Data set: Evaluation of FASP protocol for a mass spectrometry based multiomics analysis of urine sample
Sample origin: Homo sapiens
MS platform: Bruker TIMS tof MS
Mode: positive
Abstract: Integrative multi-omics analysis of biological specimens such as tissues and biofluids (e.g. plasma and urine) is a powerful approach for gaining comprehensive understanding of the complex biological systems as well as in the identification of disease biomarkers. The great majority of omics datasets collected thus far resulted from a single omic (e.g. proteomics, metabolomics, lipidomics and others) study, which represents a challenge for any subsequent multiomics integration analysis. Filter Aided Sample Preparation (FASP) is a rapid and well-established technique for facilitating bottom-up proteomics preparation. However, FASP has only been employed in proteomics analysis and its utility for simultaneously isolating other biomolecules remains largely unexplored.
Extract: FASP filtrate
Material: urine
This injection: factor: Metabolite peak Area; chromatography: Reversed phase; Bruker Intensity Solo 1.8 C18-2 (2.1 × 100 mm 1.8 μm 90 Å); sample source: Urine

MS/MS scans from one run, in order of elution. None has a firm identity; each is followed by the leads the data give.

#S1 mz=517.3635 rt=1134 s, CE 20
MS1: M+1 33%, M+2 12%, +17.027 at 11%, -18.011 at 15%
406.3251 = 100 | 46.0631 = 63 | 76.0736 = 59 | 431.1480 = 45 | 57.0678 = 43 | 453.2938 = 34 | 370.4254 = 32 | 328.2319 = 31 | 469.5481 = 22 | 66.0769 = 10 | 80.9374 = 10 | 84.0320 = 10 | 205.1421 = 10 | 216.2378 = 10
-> Fragments with one fitting formula: 76.0736 C3H10NO+, 57.0678 C4H9+, 46.0631 C2H8N+. Tentative formulas, best first: C27H53N2O5S+ (62% of fragment height). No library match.

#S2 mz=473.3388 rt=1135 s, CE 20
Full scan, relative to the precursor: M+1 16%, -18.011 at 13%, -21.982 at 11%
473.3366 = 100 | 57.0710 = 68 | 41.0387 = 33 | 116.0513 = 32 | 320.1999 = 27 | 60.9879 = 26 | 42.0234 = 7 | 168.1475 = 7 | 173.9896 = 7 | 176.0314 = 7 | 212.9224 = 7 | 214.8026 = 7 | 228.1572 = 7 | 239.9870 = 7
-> Fragments with one fitting formula: 57.0710 C4H9+, 41.0387 C3H5+. Formula: undetermined. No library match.

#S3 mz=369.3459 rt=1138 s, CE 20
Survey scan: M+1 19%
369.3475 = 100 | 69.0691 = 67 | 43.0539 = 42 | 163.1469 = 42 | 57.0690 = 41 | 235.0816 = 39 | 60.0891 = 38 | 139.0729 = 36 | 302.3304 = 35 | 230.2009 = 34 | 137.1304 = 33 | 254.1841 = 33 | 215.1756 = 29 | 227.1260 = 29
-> Fragments with one fitting formula: 69.0691 C5H9+, 57.0690 C4H9+, 43.0539 C3H7+. Tentative formulas, best first: C22H45N2O2+ (56% of fragment height); C27H45+ (38% of fragment height). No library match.

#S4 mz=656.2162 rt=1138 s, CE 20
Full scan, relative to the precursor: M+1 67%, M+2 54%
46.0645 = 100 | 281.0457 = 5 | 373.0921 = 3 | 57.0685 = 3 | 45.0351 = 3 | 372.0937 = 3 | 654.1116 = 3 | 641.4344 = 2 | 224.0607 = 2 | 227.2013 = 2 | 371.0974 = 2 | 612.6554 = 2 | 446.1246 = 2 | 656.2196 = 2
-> Fragments with one fitting formula: 46.0645 C2H8N+. Tentative formulas, best first: C29H38NO16+ (82% of fragment height). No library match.

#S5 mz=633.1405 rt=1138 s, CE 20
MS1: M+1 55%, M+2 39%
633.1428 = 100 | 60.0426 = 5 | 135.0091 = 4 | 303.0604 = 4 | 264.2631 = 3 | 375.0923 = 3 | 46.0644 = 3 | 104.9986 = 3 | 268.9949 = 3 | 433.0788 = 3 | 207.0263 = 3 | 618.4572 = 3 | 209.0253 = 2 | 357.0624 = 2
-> Ion formula probably C27H30NaO16+. This scan alone may not settle the call.

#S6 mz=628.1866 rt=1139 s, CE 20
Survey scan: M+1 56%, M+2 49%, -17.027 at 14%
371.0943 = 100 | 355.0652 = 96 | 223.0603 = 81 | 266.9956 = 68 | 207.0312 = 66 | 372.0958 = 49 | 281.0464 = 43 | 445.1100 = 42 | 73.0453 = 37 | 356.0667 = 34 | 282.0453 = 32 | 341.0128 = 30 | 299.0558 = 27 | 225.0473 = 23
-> Ion formula probably C27H34NO16+. This scan alone may not settle the call.
Fragment ions: m/z 445.1100 C22H21O10+; m/z 371.0943 C16H19O10+; m/z 355.0652 C15H15O10+; m/z 341.0128 C13H9O11+; m/z 282.0453 C8H12NO10+; m/z 266.9956 C7H7O11+; m/z 223.0603 C11H11O5+

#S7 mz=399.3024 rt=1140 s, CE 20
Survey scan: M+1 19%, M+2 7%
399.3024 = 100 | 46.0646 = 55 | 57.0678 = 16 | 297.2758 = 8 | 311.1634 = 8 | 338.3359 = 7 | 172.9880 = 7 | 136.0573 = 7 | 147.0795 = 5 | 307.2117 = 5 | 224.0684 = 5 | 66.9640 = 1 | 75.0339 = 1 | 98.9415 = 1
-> Fragments with one fitting formula: 57.0678 C4H9+, 46.0646 C2H8N+. Formula: undetermined. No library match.

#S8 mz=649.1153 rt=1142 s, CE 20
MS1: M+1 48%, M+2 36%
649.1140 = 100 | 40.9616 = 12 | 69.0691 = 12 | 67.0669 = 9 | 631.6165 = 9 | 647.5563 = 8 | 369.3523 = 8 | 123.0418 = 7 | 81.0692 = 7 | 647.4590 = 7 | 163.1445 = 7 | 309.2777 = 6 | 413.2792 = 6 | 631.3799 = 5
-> Ion formula probably C27H30KO16+. This ion alone may not settle the call.

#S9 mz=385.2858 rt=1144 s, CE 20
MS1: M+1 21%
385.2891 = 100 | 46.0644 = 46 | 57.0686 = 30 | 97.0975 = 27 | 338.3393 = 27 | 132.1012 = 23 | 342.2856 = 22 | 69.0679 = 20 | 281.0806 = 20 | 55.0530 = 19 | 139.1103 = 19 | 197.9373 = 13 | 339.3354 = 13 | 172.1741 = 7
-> Fragments with one fitting formula: 69.0679 C5H9+, 57.0686 C4H9+, 55.0530 C4H7+, 46.0644 C2H8N+. Formula: undetermined. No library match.

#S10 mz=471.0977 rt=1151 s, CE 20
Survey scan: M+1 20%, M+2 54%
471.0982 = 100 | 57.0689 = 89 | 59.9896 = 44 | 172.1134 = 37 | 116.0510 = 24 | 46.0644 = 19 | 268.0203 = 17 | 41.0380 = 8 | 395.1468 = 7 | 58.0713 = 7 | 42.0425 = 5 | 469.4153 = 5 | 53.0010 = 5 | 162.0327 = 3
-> Neutral losses: C8H13NO5 to 268.0203. Fragments with one fitting formula: 57.0689 C4H9+, 46.0644 C2H8N+, 41.0380 C3H5+. Formula: undetermined. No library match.

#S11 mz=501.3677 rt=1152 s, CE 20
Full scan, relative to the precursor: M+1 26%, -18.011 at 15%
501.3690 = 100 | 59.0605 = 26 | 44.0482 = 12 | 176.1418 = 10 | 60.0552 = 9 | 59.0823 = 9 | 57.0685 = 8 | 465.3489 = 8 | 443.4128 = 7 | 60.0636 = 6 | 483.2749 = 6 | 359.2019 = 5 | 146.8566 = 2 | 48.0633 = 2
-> Neutral losses: 2 H2O to 465.3489. Fragments with one fitting formula: 59.0605 C2H7N2+, 57.0685 C4H9+, 44.0482 C2H6N+. Tentative formulas, best first: C27H53N2O4S+ (56% of fragment height). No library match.

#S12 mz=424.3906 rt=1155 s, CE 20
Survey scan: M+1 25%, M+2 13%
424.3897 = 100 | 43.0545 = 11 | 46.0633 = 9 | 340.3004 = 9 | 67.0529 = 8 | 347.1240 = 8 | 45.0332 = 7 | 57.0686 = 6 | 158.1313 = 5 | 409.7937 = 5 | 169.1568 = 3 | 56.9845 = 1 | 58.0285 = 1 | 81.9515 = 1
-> Tentative formulas, best first: C30H50N+ (44% of fragment height). Top candidate: [M+H]+ of C30H49N. If C30H50N+: main product ions: 340.3004 C24H38N+, 67.0529 C5H7+, 57.0686 C4H9+, 46.0633 C2H8N+, 43.0545 C3H7+. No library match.

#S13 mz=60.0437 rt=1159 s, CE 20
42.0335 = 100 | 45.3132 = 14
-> Ion formula probably C2H6NO+. Possibly formed in the source.
Fragment ions: m/z 42.0335 C2H4N+ (H2O lost)

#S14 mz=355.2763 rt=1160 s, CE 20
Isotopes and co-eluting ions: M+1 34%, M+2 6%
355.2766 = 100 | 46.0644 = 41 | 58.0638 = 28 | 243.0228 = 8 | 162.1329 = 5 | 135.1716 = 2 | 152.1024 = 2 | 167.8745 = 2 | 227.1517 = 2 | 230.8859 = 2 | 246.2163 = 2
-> Fragments with one fitting formula: 58.0638 C3H8N+, 46.0644 C2H8N+. Tentative formulas, best first: C20H39N2OS+ (46% of fragment height). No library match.

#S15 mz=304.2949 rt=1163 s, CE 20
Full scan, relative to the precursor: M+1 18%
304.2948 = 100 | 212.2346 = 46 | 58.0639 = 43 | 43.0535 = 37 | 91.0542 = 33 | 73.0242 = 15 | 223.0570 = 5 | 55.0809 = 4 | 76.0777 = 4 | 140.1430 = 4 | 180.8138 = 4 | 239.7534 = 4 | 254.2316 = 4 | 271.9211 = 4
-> Tentatively Benzododecinium, CCCCCCCCCCCC[N+](C)(C)Cc1ccccc1 or a related isomer (C21H38N, [M]+). Likely class: Benzene and substituted derivatives. This scan alone may not settle the call.
Ranked candidates for C21H38N [M]+: Benzododecinium, CCCCCCCCCCCC[N+](C)(C)Cc1ccccc1: 0.59; benzyl-(2-ethyldecyl)-dimethylazanium, CCCCCCCCC(CC)C[N+](C)(C)Cc1ccccc1: 0.04; not listed: 0.37
Fragment ions: m/z 304.2948 C21H38N+ precursor; m/z 212.2346 C14H30N+ (C7H8 lost); m/z 140.1430 C9H18N+; m/z 91.0542 C7H7+; m/z 58.0639 C3H8N+; m/z 43.0535 C3H7+

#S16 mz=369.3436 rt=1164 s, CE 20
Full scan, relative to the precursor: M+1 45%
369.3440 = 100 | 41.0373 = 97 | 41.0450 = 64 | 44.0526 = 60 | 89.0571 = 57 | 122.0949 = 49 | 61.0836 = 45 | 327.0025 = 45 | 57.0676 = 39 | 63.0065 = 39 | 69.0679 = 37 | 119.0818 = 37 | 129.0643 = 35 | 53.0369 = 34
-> Fragments with one fitting formula: 69.0679 C5H9+, 41.0373 C3H5+. Formula: undetermined. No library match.

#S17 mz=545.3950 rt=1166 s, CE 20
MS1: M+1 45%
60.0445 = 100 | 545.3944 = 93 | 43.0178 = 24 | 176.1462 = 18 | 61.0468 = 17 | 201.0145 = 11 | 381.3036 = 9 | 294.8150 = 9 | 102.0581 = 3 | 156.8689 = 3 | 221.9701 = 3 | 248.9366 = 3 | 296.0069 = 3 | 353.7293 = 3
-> Fragments with one fitting formula: 60.0445 C2H6NO+, 43.0178 C2H3O+. Formula: undetermined. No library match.

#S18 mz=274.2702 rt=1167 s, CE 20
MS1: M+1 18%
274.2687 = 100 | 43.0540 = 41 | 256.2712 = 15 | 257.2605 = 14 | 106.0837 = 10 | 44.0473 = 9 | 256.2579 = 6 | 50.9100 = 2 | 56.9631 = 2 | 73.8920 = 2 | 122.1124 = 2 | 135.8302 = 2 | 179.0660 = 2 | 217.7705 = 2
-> Neutral losses: H2O to 256.2579. Fragments with one fitting formula: 43.0540 C3H7+. Formula: undetermined. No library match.

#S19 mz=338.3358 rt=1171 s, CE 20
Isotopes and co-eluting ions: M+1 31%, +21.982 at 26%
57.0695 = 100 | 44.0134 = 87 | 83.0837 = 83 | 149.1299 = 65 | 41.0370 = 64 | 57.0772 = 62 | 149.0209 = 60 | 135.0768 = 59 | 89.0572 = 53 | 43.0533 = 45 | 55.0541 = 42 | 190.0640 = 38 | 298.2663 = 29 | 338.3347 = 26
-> Ion formula probably C22H44NO+. This scan alone may not settle the call.
Fragment ions: m/z 149.1299 C11H17+; m/z 83.0837 C6H11+; m/z 57.0695 C4H9+; m/z 55.0541 C4H7+; m/z 44.0134 CH2NO+; m/z 43.0533 C3H7+; m/z 41.0370 C3H5+

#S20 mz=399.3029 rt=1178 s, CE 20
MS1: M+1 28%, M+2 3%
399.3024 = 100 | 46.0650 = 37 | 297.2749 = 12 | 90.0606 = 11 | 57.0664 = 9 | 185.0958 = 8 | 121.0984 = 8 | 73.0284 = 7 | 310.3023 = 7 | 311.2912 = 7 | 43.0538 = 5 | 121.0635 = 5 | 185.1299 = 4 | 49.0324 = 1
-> Fragments with one fitting formula: 73.0284 C3H5O2+, 46.0650 C2H8N+, 43.0538 C3H7+. Formula: undetermined. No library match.

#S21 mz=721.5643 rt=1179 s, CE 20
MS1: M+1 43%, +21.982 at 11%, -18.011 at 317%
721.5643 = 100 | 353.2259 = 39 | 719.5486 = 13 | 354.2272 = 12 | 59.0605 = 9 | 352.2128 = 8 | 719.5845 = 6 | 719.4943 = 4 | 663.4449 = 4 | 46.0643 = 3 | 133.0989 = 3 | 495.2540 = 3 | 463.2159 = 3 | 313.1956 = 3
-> Fragments with one fitting formula: 59.0605 C2H7N2+, 46.0643 C2H8N+. Tentative formulas, best first: C42H77N2O7+ (75% of fragment height). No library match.

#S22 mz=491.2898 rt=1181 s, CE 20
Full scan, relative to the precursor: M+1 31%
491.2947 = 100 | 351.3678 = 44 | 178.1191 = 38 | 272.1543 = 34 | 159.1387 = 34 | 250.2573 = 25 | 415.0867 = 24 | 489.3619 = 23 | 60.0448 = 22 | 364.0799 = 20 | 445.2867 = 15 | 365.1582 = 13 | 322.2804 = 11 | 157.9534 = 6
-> Neutral losses: CH2O2 to 445.2867. Fragments with one fitting formula: 159.1387 C9H19O2+, 60.0448 C2H6NO+. Formula: undetermined. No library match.

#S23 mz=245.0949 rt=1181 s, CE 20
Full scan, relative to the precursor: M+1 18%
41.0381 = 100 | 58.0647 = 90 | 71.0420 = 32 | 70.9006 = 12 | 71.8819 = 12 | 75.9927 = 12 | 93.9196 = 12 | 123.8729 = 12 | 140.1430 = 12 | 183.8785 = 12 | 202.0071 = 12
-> Fragments with one fitting formula: 58.0647 C3H8N+, 41.0381 C3H5+. Formula: undetermined. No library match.

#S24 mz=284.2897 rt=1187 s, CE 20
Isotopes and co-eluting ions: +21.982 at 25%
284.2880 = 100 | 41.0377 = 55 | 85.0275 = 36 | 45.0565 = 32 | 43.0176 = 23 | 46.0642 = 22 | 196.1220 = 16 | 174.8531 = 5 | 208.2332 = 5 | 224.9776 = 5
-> Fragments with one fitting formula: 46.0642 C2H8N+, 43.0176 C2H3O+, 41.0377 C3H5+. Formula: undetermined. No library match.

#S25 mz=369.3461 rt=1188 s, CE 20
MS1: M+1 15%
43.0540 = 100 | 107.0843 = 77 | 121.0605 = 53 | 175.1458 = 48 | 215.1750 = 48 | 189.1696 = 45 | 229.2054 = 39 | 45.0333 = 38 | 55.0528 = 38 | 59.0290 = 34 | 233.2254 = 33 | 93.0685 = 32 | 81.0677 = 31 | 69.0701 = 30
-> Ion formula probably C27H45+. The call may need more than this one scan.
Ranked candidates: 5alpha-cholest-7-en-3beta-ol, CC(C)CCCC(C)C1CCC2C3=CCC4CC(O)CCC4(C)C3CCC21C as [M+H-H2O]+: 0.06; CC(C)CCCC(C)C1CCC2C3CCC4CC(O)(O)CCC4(C)C3CCC12C as [M+H-2H2O]+: 0.04; not listed: 0.90
Fragment ions: m/z 233.2254 C17H29+; m/z 175.1458 C13H19+; m/z 107.0843 C8H11+; m/z 93.0685 C7H9+; m/z 81.0677 C6H9+; m/z 69.0701 C5H9+; m/z 55.0528 C4H7+; m/z 43.0540 C3H7+

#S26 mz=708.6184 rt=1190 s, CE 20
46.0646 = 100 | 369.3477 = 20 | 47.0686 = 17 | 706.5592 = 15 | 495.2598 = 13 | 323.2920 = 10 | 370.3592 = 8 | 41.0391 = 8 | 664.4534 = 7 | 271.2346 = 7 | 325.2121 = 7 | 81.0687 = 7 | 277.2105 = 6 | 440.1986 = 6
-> Fragments with one fitting formula: 46.0646 C2H8N+, 41.0391 C3H5+. Formula: undetermined. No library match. The spectrum may be mixed.

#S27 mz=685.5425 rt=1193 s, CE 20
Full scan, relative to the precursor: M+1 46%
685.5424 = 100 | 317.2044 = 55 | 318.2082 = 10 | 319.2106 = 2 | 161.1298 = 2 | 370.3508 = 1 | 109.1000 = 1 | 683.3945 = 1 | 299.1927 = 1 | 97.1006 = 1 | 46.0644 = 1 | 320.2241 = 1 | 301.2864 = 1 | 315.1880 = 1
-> Ion C45H74NaO3+, likely [M+Na]+ of C45H74O3; structure open. Likely class: Steroids and steroid derivatives.
Fragment ions: m/z 685.5424 C45H74NaO3+ precursor; m/z 317.2044 C18H30NaO3+

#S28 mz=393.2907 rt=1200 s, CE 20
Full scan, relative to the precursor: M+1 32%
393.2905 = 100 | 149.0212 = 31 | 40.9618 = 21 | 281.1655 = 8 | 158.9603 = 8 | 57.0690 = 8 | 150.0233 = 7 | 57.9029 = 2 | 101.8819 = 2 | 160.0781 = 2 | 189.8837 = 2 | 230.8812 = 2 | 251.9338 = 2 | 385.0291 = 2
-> Ion formula probably C22H42NaO4+. This scan alone may not settle the call.

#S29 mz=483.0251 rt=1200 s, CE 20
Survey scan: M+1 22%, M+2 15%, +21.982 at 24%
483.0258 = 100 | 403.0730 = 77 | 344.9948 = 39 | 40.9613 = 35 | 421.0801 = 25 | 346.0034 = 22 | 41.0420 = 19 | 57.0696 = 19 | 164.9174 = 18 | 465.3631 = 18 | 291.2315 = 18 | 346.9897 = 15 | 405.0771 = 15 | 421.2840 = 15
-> Neutral losses: SO3 to 403.0730. Fragments with one fitting formula: 57.0696 C4H9+. Formula: undetermined. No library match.
